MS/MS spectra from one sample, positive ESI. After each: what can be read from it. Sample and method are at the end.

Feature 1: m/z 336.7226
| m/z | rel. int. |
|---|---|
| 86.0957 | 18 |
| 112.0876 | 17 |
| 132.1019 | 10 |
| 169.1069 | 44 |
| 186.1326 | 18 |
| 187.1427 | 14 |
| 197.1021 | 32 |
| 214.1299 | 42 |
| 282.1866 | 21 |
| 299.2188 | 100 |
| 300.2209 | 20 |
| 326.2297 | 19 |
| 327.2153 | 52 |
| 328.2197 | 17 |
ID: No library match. No formula scored well. Low-mass fragments fit 132.1019 C6H14NO2+, 86.0957 C5H12N+. Possible markers: 86.0957 (leucine or isoleucine immonium). Observed at 3.8 min.

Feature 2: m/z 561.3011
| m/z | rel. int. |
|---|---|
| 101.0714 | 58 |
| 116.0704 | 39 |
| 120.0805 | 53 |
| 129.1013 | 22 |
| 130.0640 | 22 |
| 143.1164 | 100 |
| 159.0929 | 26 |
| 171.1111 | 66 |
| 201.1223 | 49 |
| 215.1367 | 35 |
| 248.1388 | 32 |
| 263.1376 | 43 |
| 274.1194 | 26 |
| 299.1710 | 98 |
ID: Best ion formula, uncertain: C27H41N6O7+. Observed at 3.8 min.
Fragment ions: 299.1710 = C13H23N4O4+; 263.1376 = C14H19N2O3+; 248.1388 = C13H18N3O2+; 201.1223 = C9H17N2O3+; 130.0640 = C9H8N+; 129.1013 = C6H13N2O+; 120.0805 = C8H10N+; 116.0704 = C5H10NO2+; 101.0714 = C4H9N2O+

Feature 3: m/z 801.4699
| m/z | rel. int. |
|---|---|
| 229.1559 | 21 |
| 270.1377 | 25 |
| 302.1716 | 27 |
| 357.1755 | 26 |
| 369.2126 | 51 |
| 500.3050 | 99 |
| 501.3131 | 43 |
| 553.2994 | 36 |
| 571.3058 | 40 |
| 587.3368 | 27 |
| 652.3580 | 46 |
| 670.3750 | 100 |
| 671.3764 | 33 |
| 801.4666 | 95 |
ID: Best ion formula, uncertain: C36H65N8O12+. Observed at 3.8 min.
Fragment ions: 801.4666 = precursor; 652.3580 = C34H48N6O7+•; 587.3368 = C26H47N6O9+; 571.3058 = C25H43N6O9+; 553.2994 = C29H45O10+; 302.1716 = C14H20N7O+; 229.1559 = C14H19N3+•

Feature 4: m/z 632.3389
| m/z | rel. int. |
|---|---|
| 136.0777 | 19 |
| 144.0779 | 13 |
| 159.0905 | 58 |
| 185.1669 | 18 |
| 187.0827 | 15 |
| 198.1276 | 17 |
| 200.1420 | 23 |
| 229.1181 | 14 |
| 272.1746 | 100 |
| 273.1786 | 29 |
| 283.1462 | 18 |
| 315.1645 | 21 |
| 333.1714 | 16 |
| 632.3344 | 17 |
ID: Best ion formula, uncertain: C30H46N7O8+. Observed at 3.8 min.
Fragment ions: 632.3344 = precursor; 315.1645 = C13H23N4O5+; 283.1462 = C22H19+; 272.1746 = C16H22N3O+; 200.1420 = C14H18N+; 198.1276 = C14H16N+; 187.0827 = C6H11N4O3+; 159.0905 = C10H11N2+

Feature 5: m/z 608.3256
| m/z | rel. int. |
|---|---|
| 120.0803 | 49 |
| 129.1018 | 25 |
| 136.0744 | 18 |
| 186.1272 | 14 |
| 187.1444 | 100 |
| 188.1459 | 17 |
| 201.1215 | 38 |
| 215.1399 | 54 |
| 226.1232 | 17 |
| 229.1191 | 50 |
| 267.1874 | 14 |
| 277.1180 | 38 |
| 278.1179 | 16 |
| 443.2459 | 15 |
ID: Best ion formula, uncertain: C29H46N5O9+. A better scan would help confirm this. Observed at 3.8 min.
Fragment ions: 278.1179 = C18H16NO2+; 277.1180 = C14H17N2O4+; 187.1444 = C9H19N2O2+; 186.1272 = C13H16N+; 136.0744 = C8H10NO+; 129.1018 = C6H13N2O+; 120.0803 = C8H10N+

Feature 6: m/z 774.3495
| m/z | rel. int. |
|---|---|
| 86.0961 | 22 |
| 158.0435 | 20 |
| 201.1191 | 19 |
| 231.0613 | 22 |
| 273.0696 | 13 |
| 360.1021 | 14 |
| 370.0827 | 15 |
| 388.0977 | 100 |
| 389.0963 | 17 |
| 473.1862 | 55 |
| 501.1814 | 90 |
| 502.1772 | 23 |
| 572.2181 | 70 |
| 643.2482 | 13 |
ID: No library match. No formula scored well. Low-mass fragments fit 86.0961 C5H12N+. Possible markers: 86.0961 (leucine or isoleucine immonium). Observed at 3.8 min.

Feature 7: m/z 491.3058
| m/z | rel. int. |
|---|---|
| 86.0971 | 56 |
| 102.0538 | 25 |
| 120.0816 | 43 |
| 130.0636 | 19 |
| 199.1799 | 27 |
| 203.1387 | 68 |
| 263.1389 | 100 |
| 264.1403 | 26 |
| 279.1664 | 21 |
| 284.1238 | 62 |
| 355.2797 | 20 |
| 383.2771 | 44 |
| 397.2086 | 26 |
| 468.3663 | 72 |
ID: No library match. No formula scored well. Observed at 3.9 min.

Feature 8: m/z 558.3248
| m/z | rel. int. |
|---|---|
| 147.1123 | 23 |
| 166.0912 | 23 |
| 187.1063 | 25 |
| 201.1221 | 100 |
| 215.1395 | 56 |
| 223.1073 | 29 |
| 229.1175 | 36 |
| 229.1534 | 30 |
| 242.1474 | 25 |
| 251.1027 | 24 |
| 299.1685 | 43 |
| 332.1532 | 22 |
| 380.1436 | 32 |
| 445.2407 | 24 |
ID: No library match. No formula scored well. Low-mass fragments fit 147.1123 C6H15N2O2+. Observed at 3.9 min.

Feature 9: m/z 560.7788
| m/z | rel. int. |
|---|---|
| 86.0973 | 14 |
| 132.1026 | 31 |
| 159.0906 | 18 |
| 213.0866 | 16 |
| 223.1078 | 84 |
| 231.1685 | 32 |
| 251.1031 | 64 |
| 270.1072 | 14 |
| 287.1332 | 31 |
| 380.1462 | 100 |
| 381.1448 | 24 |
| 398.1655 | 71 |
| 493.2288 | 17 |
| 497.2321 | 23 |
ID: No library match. No formula scored well. Low-mass fragments fit 159.0906 C10H11N2+. Possible markers: 159.0906 (tryptophan immonium). Observed at 4.0 min.

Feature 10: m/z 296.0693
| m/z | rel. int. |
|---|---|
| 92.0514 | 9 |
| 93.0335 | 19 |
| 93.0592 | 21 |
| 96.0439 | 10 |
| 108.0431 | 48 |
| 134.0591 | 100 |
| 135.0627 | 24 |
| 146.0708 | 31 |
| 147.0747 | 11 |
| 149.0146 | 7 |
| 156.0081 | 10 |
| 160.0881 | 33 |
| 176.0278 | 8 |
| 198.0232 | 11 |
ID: [M+H]+ of C12H13N3O4S, probably Acetyl-sulfamethoxazole, CC(=O)Nc1ccc(S(=O)(=O)Nc2cc(C)on2)cc1. Likely class: Benzene and substituted derivatives. Observed at 4.0 min.
Ranked candidates for C12H13N3O4S [M+H]+: Acetyl-sulfamethoxazole, CC(=O)Nc1ccc(S(=O)(=O)Nc2cc(C)on2)cc1, p=88%; other, p=12%
Fragment ions: 198.0232 = C11H6N2S+•; 176.0278 = C8H6N3S+ (loss of C4H8O4); 160.0881 = C11H12O+•; 146.0708 = C8H8N3+ (loss of C4H6O4S); 134.0591 = C8H8NO+ (*c1ccc(NC(C)=O)cc1); 108.0431 = C6H6NO+ (loss of C6H8N2O3S); 96.0439 = C5H6NO+; 93.0335 = C6H5O+

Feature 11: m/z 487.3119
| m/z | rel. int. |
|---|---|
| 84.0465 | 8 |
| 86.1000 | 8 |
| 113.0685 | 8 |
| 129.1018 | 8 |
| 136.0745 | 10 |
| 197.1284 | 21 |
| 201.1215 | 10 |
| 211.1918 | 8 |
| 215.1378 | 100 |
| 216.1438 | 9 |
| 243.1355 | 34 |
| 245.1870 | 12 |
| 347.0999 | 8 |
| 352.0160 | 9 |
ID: C23H43N4O7+; most likely C23H42N4O7 as [M+H]+. No structure assigned. A better scan would help confirm this. Observed at 4.0 min.
Fragment ions: 245.1870 = C15H23N3+•; 243.1355 = C14H17N3O+•; 215.1378 = C10H19N2O3+; 211.1918 = C11H23N4+; 197.1284 = C10H17N2O2+; 136.0745 = C8H10NO+; 129.1018 = C6H13N2O+

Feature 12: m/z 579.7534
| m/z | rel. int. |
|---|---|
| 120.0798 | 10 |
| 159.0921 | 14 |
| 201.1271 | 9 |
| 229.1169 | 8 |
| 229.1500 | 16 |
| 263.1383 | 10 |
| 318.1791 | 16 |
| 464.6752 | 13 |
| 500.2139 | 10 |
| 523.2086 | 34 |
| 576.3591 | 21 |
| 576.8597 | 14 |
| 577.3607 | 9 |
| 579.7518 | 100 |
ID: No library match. No formula scored well. Low-mass fragments fit 120.0798 C8H10N+. Possible markers: 120.0798 (phenylalanine immonium). Observed at 4.0 min.

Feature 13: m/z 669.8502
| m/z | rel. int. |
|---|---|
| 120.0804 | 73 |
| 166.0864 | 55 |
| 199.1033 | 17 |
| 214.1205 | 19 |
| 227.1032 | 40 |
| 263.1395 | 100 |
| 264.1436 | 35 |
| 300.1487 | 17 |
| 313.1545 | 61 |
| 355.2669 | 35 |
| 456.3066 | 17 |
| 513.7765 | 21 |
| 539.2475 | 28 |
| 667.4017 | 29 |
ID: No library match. No formula scored well. Low-mass fragments fit 166.0864 C9H12NO2+, 120.0804 C8H10N+. Possible markers: 120.0804 (phenylalanine immonium). Observed at 4.0 min.

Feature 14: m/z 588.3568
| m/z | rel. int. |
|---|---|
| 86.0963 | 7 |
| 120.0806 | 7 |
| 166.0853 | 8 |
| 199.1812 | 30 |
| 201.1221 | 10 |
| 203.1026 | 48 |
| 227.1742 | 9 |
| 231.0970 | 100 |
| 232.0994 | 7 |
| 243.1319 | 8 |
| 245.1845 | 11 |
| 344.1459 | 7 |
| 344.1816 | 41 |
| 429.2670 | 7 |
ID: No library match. No formula scored well. Low-mass fragments fit 120.0806 C8H10N+, 86.0963 C5H12N+. Observed at 4.0 min.

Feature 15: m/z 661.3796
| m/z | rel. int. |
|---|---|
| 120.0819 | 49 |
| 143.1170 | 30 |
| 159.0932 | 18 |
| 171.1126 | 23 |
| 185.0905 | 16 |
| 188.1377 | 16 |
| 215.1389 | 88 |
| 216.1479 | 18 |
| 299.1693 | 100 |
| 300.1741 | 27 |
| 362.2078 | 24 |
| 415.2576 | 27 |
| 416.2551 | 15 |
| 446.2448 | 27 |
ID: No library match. No formula scored well. Low-mass fragments fit 171.1126 C8H15N2O2+. Observed at 4.0 min.

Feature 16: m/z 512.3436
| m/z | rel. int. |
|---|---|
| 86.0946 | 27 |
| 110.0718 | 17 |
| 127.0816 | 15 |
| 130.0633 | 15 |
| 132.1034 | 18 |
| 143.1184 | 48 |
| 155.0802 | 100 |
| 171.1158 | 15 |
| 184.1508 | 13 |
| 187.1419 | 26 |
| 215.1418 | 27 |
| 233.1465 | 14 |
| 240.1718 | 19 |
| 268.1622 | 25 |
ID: Best ion formula, uncertain: C25H46N5O6+. A better scan would help confirm this. Observed at 4.0 min.
Fragment ions: 215.1418 = C15H19O+; 171.1158 = C13H15+; 155.0802 = C7H11N2O2+; 143.1184 = C7H15N2O+; 110.0718 = C5H8N3+

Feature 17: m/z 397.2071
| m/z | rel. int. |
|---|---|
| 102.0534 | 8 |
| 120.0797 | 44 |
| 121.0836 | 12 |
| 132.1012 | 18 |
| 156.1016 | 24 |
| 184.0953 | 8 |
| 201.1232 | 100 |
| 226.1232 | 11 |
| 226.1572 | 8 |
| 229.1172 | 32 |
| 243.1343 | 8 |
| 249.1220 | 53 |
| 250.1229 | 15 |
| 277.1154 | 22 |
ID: Best ion formula, uncertain: C18H29N4O6+. Observed at 4.0 min.
Fragment ions: 249.1220 = C13H17N2O3+ (loss of C5H12N2O3); 229.1172 = C10H17N2O4+ (loss of C8H12N2O2); 201.1232 = C9H17N2O3+ (loss of C9H12N2O3); 156.1016 = C8H14NO2+; 132.1012 = C6H14NO2+; 120.0797 = C8H10N+

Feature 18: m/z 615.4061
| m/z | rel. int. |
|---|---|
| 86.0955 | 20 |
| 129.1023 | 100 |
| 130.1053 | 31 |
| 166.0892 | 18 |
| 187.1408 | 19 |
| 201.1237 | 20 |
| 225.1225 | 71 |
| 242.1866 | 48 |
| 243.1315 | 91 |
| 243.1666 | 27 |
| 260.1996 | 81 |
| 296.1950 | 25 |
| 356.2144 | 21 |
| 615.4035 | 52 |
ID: C29H55N6O8+; most likely C29H54N6O8 as [M+H]+. No structure assigned. Observed at 4.1 min.
Fragment ions: 615.4035 = precursor; 296.1950 = C15H26N3O3+; 260.1996 = C17H26NO+; 243.1315 = C9H17N5O3+•; 225.1225 = C11H17N2O3+; 201.1237 = C9H17N2O3+; 129.1023 = C6H13N2O+; 86.0955 = C5H12N+

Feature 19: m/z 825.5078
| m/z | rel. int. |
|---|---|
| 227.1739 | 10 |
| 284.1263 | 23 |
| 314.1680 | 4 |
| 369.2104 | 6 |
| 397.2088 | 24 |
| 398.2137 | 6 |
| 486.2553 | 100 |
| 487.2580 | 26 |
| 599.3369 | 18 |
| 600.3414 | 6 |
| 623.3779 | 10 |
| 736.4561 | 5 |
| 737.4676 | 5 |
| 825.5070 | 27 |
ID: Best ion formula, uncertain: C39H69N8O11+. Observed at 4.1 min.
Fragment ions: 825.5070 = precursor; 736.4561 = C36H62N7O9+ (loss of C3H7NO2); 599.3369 = C27H47N6O9+; 486.2553 = C21H36N5O8+; 397.2088 = C19H25N8O2+; 369.2104 = C16H33O9+; 284.1263 = C17H18NO3+; 227.1739 = C12H23N2O2+

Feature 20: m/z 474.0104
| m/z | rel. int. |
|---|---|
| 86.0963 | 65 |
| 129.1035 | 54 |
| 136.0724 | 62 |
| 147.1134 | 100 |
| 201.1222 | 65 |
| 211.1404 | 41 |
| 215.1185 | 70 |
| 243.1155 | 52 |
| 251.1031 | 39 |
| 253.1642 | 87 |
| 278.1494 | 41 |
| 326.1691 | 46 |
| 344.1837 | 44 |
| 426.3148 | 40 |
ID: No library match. No formula scored well. Low-mass fragments fit 86.0963 C5H12N+. Possible markers: 86.0963 (leucine or isoleucine immonium). Observed at 4.1 min.

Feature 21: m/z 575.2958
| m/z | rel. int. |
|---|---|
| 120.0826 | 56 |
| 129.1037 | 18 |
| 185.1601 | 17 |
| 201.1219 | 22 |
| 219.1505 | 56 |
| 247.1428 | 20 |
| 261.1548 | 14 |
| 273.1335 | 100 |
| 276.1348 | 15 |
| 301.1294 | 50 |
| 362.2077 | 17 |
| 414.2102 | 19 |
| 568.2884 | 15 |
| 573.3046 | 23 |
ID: Best ion formula, uncertain: C31H39N6O5+. Observed at 4.1 min.
Fragment ions: 301.1294 = C15H17N4O3+; 276.1348 = C16H20O4+•; 273.1335 = C14H17N4O2+; 261.1548 = C10H21N4O4+; 247.1428 = C14H19N2O2+; 201.1219 = C9H17N2O3+

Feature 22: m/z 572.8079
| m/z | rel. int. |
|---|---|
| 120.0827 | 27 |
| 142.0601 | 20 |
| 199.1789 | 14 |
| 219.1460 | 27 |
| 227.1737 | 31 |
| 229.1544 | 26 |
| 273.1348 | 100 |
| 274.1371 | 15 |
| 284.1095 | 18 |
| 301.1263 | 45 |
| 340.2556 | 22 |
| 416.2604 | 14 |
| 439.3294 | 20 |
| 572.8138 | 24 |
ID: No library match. No formula scored well. Low-mass fragments fit 142.0601 C5H8N3O2+. Observed at 4.1 min.

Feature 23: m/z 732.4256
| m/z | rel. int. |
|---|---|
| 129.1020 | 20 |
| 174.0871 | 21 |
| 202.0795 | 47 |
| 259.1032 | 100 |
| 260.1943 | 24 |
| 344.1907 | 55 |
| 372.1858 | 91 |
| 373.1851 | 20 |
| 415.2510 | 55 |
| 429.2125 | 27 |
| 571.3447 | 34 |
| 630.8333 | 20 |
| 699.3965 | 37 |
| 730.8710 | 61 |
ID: C36H58N7O9+; most likely C36H57N7O9 as [M+H]+. No structure assigned. A better scan would help confirm this. Observed at 4.2 min.
Fragment ions: 429.2125 = C22H29N4O5+; 372.1858 = C15H26N5O6+; 259.1032 = C9H15N4O5+; 174.0871 = C6H12N3O3+; 129.1020 = C6H13N2O+

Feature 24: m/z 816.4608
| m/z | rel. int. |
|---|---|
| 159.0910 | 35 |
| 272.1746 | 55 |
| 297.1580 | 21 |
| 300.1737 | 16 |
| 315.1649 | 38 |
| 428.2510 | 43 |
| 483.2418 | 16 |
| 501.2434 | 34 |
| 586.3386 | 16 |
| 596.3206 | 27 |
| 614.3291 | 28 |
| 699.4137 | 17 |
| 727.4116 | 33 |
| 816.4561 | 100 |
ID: Best ion formula, uncertain: C39H62N9O10+. Observed at 4.2 min.
Fragment ions: 816.4561 = precursor; 727.4116 = C36H55N8O8+ (loss of C3H7NO2); 428.2510 = C20H30N9O2+; 297.1580 = C18H21N2O2+; 272.1746 = C16H22N3O+; 159.0910 = C10H11N2+

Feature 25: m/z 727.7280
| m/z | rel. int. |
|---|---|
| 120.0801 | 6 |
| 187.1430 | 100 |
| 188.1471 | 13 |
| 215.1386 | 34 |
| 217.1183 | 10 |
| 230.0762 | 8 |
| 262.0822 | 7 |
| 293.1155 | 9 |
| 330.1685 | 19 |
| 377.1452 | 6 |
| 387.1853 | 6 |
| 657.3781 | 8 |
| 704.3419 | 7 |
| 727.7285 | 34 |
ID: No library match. Ranked ion formulas (unconfirmed): C45H95N2O4+ (score 0.20, explains 55%). Low-mass fragments fit 120.0801 C8H10N+. Observed at 4.2 min.

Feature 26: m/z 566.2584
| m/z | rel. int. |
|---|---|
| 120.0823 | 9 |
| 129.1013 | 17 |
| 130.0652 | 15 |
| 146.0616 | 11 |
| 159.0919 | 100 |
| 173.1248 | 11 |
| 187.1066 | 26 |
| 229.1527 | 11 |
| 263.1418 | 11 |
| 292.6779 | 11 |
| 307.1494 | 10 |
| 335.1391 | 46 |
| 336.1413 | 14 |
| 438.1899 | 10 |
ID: Best ion formula, uncertain: C29H36N5O7+. A better scan would help confirm this. Observed at 4.2 min.
Fragment ions: 335.1391 = C20H19N2O3+; 307.1494 = C12H23N2O7+; 263.1418 = C19H19O+; 187.1066 = C8H15N2O3+; 159.0919 = C10H11N2+; 130.0652 = C9H8N+; 129.1013 = C6H13N2O+

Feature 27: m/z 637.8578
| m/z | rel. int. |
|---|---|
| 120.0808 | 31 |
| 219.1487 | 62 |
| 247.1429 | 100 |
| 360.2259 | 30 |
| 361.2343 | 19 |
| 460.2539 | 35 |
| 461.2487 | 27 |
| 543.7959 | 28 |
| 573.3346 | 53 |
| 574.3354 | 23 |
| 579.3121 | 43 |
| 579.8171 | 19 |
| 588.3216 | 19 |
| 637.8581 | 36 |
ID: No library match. No formula scored well. Low-mass fragments fit 120.0808 C8H10N+. Possible markers: 120.0808 (phenylalanine immonium). Observed at 4.2 min.

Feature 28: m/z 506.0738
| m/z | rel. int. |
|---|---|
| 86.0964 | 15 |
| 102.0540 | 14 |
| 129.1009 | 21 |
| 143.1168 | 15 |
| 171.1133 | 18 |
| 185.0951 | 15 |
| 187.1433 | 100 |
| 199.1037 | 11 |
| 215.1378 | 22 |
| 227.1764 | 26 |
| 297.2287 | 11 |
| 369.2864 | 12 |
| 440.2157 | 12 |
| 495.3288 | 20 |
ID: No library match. No formula scored well. Low-mass fragments fit 102.0540 C4H8NO2+, 86.0964 C5H12N+. Observed at 4.2 min.

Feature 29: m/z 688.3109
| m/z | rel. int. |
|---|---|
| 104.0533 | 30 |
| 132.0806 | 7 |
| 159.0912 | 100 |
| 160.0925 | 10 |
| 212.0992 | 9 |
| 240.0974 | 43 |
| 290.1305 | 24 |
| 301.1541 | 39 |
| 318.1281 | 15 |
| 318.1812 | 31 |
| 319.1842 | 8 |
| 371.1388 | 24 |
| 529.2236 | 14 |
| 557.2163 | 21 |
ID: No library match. No formula scored well. Low-mass fragments fit 159.0912 C10H11N2+, 132.0806 C9H10N+. Possible markers: 159.0912 (tryptophan immonium). Observed at 4.3 min.

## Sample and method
Organism or sample type: Homo sapiens
Instrument: maXis
Preparation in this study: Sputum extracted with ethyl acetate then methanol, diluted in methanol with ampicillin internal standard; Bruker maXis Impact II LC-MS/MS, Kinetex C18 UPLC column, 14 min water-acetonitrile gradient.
This injection: material: sputum; method: Bruker maXis Impact II, C18 reversed-phase LC-MS/MS; clinical group: cystic fibrosis; extract: ethyl acetate and methanol
Data set: Longitudinal CF Sputum Samples
